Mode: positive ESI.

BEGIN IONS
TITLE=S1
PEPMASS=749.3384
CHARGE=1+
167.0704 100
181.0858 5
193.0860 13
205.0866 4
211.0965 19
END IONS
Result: Candidate ion formulas, none certain: C38H53O15+ 0.77. Top candidate: [M+H]+ of C38H52O15. Under C38H53O15+: fragments: 211.0965 C11H15O4+, 205.0866 C12H13O3+, 193.0860 C11H13O3+, 181.0858 C10H13O3+, 167.0704 C9H11O3+. RT 341 s.

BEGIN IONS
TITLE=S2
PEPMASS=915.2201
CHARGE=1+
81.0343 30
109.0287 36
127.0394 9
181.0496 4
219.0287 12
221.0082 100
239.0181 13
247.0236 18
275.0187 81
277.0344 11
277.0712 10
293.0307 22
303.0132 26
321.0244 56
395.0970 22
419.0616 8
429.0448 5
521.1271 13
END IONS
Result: Small ions: 127.0394 C6H7O3+, 109.0287 C6H5O2+, 81.0343 C5H5O+. RT 341 s.

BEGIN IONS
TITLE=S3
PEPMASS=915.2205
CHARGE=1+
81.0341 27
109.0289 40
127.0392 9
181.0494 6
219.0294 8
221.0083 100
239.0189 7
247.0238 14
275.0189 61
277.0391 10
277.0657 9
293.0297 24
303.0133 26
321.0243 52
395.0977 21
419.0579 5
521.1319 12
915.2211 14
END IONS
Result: Small ions: 127.0392 C6H7O3+, 109.0289 C6H5O2+, 81.0341 C5H5O+. RT 341 s.

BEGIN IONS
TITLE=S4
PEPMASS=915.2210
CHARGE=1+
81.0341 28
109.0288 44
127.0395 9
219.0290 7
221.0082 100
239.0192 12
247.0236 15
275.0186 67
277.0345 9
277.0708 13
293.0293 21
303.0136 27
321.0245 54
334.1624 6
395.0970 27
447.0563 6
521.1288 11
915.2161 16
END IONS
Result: Small ions: 127.0395 C6H7O3+, 109.0288 C6H5O2+, 81.0341 C5H5O+. RT 342 s.

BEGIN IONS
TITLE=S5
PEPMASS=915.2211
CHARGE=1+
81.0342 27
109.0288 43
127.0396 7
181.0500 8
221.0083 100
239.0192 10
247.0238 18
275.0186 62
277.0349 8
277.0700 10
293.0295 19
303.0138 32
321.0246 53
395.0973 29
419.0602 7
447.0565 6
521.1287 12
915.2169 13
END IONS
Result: Small ions: 127.0396 C6H7O3+, 109.0288 C6H5O2+, 81.0342 C5H5O+. RT 343 s.

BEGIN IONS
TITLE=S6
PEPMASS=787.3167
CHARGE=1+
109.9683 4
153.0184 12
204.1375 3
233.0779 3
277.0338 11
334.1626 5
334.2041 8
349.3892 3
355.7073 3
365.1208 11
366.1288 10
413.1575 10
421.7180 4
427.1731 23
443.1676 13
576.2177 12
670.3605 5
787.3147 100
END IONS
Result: Likely formula C38H52O16 ([M+Na]+, ion C38H52NaO16+). A better scan would help confirm this. RT 343 s.
Annotated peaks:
153.0184 C7H5O4+
233.0779 C11H14NaO4+
277.0338 C13H9O7+
365.1208 C16H22NaO8+
366.1288 C16H23NaO8+•
413.1575 C21H26NaO7+
427.1731 C22H28NaO7+
443.1676 C22H28NaO8+
787.3147 precursor

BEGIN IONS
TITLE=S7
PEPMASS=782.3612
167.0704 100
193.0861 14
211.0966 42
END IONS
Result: Best ion formula, uncertain: C38H56NO16+. RT 344 s.
Annotated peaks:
167.0704 C9H11O3+
193.0861 C11H13O3+
211.0966 C11H15O4+

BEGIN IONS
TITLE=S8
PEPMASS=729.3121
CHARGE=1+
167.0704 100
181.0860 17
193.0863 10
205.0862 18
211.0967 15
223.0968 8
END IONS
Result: Candidate ion formulas, none certain: C38H49O14+ 0.80. Top candidate: [M+H]+ of C38H48O14. Under C38H49O14+: fragments: 223.0968 C12H15O4+, 211.0967 C11H15O4+, 205.0862 C12H13O3+, 193.0863 C11H13O3+, 181.0860 C10H13O3+, 167.0704 C9H11O3+. RT 345 s.

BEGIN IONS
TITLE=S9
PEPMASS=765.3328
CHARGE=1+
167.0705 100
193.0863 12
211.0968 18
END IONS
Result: Best ion formula, uncertain: C38H53O16+. RT 346 s.
Annotated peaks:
167.0705 C9H11O3+
193.0863 C11H13O3+
211.0968 C11H15O4+

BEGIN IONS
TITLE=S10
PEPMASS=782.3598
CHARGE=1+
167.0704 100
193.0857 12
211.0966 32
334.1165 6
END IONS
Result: Best ion formula, uncertain: C38H56NO16+. RT 346 s.
Annotated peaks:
167.0704 C9H11O3+
193.0857 C11H13O3+
211.0966 C11H15O4+

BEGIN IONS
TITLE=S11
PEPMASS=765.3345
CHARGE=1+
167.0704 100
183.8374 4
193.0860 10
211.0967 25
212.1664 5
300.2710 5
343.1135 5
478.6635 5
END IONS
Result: Best ion formula, uncertain: C38H53O16+. RT 346 s.
Annotated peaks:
167.0704 C9H11O3+
193.0860 C11H13O3+
211.0967 C11H15O4+
343.1135 C26H15O+

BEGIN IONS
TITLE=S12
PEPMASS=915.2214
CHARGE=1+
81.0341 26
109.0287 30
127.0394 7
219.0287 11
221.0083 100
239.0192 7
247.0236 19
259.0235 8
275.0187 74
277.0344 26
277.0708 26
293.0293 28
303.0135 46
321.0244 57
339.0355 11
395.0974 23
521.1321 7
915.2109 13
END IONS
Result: Small ions: 127.0394 C6H7O3+, 109.0287 C6H5O2+, 81.0341 C5H5O+. RT 347 s.

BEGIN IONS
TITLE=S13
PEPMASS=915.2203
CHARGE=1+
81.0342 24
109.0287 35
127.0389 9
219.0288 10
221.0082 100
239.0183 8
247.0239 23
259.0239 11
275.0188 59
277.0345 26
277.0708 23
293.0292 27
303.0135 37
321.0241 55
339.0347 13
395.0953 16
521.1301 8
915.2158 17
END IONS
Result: Small ions: 109.0287 C6H5O2+, 81.0342 C5H5O+. RT 348 s.

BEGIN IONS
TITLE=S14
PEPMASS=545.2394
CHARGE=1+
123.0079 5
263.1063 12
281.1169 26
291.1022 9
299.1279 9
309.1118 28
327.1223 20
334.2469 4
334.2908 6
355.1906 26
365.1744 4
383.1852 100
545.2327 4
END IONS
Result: Best ion formula, uncertain: C29H37O10+. A better scan would help confirm this. RT 371 s.
Annotated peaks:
263.1063 C18H15O2+
281.1169 C18H17O3+
291.1022 C19H15O3+
299.1279 C18H19O4+
309.1118 C19H17O4+
327.1223 C19H19O5+
355.1906 C22H27O4+
365.1744 C23H25O4+
383.1852 C23H27O5+
545.2327 precursor

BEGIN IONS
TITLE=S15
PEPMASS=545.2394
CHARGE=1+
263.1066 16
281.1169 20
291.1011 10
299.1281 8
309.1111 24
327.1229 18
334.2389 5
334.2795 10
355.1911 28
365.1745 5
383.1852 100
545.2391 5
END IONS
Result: Best ion formula, uncertain: C29H37O10+. A better scan would help confirm this. RT 372 s.
Annotated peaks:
263.1066 C18H15O2+
281.1169 C18H17O3+
291.1011 C19H15O3+
299.1281 C18H19O4+
309.1111 C19H17O4+
327.1229 C19H19O5+
355.1911 C22H27O4+
365.1745 C23H25O4+
383.1852 C23H27O5+
545.2391 precursor

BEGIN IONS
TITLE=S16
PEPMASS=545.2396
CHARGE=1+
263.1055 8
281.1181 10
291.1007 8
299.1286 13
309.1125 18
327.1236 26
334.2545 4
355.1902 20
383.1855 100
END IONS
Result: Best ion formula, uncertain: C29H37O10+. A better scan would help confirm this. RT 374 s.
Annotated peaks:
281.1181 C18H17O3+
291.1007 C19H15O3+
299.1286 C18H19O4+
309.1125 C19H17O4+
327.1236 C19H19O5+
355.1902 C22H27O4+
383.1855 C23H27O5+

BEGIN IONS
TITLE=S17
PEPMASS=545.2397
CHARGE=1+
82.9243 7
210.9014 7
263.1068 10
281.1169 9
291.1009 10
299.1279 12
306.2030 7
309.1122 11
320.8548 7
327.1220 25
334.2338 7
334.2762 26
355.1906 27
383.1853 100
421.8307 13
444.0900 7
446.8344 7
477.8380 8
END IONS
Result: Best ion formula, uncertain: C29H37O10+. A better scan would help confirm this. RT 375 s.
Annotated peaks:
263.1068 C18H15O2+
281.1169 C18H17O3+
291.1009 C19H15O3+
299.1279 C18H19O4+
309.1122 C19H17O4+
327.1220 C19H19O5+
355.1906 C22H27O4+
383.1853 C23H27O5+

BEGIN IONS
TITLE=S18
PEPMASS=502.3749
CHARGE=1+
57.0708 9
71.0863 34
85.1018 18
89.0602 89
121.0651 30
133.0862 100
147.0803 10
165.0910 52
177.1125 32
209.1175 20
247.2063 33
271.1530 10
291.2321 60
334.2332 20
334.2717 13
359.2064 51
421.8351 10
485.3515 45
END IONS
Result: [M+NH4]+ of C27H48O7; a weak lead is CCCCCCCCCc1ccc(OCCOCCOCCOCCOCCOCCO)cc1 or something close to it. Class: Benzene and substituted derivatives. RT 436 s.
Annotated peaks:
57.0708 C4H9+
71.0863 C5H11+
85.1018 C6H13+
121.0651 C8H9O+
147.0803 C10H11O+
165.0910 C10H13O2+
209.1175 C12H17O3+
247.2063 C17H27O+
271.1530 C14H23O5+
359.2064 C18H31O7+
Possible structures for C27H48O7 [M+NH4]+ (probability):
CCCCCCC(C)(C)c1ccc(OCCOCCOCCOCCOCCOCCO)cc1 (0.21)
CCCCCCCCCc1ccc(OCCOCCOCCOCCOCCOCCO)cc1 (0.14)
none of these (0.65)

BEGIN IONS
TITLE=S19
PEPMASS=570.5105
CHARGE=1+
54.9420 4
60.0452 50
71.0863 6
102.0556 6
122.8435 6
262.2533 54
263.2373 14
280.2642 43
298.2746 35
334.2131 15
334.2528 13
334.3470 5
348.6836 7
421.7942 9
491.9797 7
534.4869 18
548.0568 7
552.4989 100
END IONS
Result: Likely formula C34H67NO5 ([M+H]+, ion C34H68NO5+). RT 437 s.
Annotated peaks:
60.0452 C2H6NO+
71.0863 C5H11+
102.0556 C4H8NO2+
262.2533 C18H32N+
263.2373 C18H31O+
280.2642 C18H34NO+
298.2746 C18H36NO2+
334.3470 C23H44N+
534.4869 C34H64NO3+ (loss of 2 H2O)
552.4989 C34H66NO4+ (loss of H2O)

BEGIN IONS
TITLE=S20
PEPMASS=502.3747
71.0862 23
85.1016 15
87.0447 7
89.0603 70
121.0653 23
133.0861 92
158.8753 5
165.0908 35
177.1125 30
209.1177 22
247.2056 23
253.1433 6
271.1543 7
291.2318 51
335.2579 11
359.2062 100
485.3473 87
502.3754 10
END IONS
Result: [M+NH4]+ of C27H48O7; a weak lead is CCCCCCCCCc1ccc(OCCOCCOCCOCCOCCOCCO)cc1 or something close to it. Class: Benzene and substituted derivatives. RT 437 s.
Annotated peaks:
71.0862 C5H11+
85.1016 C6H13+
87.0447 C4H7O2+
121.0653 C8H9O+
165.0908 C10H13O2+
209.1177 C12H17O3+
247.2056 C17H27O+
253.1433 C14H21O4+
271.1543 C14H23O5+
359.2062 C18H31O7+
485.3473 C27H49O7+ (loss of NH3)
502.3754 precursor
Possible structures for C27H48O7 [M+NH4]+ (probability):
CCCCCCC(C)(C)c1ccc(OCCOCCOCCOCCOCCOCCO)cc1 (0.21)
CCCCCCCCCc1ccc(OCCOCCOCCOCCOCCOCCO)cc1 (0.14)
none of these (0.65)

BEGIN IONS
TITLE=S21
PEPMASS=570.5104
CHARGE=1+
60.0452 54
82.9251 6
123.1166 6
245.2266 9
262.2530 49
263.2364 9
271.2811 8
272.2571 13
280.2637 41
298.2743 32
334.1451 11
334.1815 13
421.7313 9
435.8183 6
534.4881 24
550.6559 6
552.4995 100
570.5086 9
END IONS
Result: Likely formula C34H67NO5 ([M+H]+, ion C34H68NO5+). RT 438 s.
Annotated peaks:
60.0452 C2H6NO+
123.1166 C9H15+
245.2266 C18H29+
262.2530 C18H32N+
263.2364 C18H31O+
280.2637 C18H34NO+
298.2743 C18H36NO2+
534.4881 C34H64NO3+ (loss of 2 H2O)
552.4995 C34H66NO4+ (loss of H2O)
570.5086 precursor

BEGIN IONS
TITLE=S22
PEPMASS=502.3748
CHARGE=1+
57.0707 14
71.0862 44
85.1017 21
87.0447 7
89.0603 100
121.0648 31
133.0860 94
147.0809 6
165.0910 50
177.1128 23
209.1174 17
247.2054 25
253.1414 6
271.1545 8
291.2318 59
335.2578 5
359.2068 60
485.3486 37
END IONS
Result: [M+NH4]+ of C27H48O7; a weak lead is CCCCCCCCCc1ccc(OCCOCCOCCOCCOCCOCCO)cc1 or something close to it. Class: Benzene and substituted derivatives. RT 438 s.
Annotated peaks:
57.0707 C4H9+
71.0862 C5H11+
85.1017 C6H13+
87.0447 C4H7O2+
121.0648 C8H9O+
147.0809 C10H11O+
165.0910 C10H13O2+
209.1174 C12H17O3+
247.2054 C17H27O+
271.1545 C14H23O5+
359.2068 C18H31O7+
485.3486 C27H49O7+ (loss of NH3)
Possible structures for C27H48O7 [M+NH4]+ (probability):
CCCCCCC(C)(C)c1ccc(OCCOCCOCCOCCOCCOCCO)cc1 (0.21)
CCCCCCCCCc1ccc(OCCOCCOCCOCCOCCOCCO)cc1 (0.14)
none of these (0.65)

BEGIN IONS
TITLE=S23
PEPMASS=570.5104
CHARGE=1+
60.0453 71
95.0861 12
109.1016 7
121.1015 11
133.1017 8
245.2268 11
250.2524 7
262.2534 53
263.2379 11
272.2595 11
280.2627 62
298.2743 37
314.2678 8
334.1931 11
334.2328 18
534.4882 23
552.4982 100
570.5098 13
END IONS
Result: Likely formula C34H67NO5 ([M+H]+, ion C34H68NO5+). RT 438 s.
Annotated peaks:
60.0453 C2H6NO+
95.0861 C7H11+
109.1016 C8H13+
121.1015 C9H13+
133.1017 C10H13+
245.2268 C18H29+
250.2524 C17H32N+
262.2534 C18H32N+
263.2379 C18H31O+
272.2595 C16H34NO2+
280.2627 C18H34NO+
298.2743 C18H36NO2+
314.2678 C18H36NO3+
534.4882 C34H64NO3+ (loss of 2 H2O)
552.4982 C34H66NO4+ (loss of H2O)
570.5098 precursor

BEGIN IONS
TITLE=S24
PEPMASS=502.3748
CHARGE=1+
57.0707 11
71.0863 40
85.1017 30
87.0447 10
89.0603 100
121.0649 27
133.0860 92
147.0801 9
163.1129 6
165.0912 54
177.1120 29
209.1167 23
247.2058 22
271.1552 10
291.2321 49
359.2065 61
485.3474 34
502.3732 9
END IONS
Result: [M+NH4]+ of C27H48O7; a weak lead is CCCCCCCCCc1ccc(OCCOCCOCCOCCOCCOCCO)cc1 or something close to it. Class: Benzene and substituted derivatives. RT 439 s.
Annotated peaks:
57.0707 C4H9+
71.0863 C5H11+
85.1017 C6H13+
87.0447 C4H7O2+
121.0649 C8H9O+
147.0801 C10H11O+
165.0912 C10H13O2+
209.1167 C12H17O3+
247.2058 C17H27O+
271.1552 C14H23O5+
359.2065 C18H31O7+
485.3474 C27H49O7+ (loss of NH3)
502.3732 precursor
Possible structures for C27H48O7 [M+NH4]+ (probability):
CCCCCCC(C)(C)c1ccc(OCCOCCOCCOCCOCCOCCO)cc1 (0.21)
CCCCCCCCCc1ccc(OCCOCCOCCOCCOCCOCCO)cc1 (0.14)
none of these (0.65)

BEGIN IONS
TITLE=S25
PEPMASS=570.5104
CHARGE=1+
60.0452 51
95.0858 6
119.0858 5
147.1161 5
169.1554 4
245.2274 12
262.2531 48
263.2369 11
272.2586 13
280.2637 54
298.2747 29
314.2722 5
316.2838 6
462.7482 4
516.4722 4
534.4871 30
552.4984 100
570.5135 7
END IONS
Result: Likely formula C34H67NO5 ([M+H]+, ion C34H68NO5+). RT 439 s.
Annotated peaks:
60.0452 C2H6NO+
95.0858 C7H11+
119.0858 C9H11+
147.1161 C11H15+
245.2274 C18H29+
262.2531 C18H32N+
263.2369 C18H31O+
272.2586 C16H34NO2+
280.2637 C18H34NO+
298.2747 C18H36NO2+
316.2838 C18H38NO3+
534.4871 C34H64NO3+ (loss of 2 H2O)
552.4984 C34H66NO4+ (loss of H2O)
570.5135 precursor

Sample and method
Species: Carpinus betulus
Instrument: Orbitrap Fusion
Setting: botanical garden, adult live plants
Material: flower
Study: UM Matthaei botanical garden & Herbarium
Keywords: Plant peptides
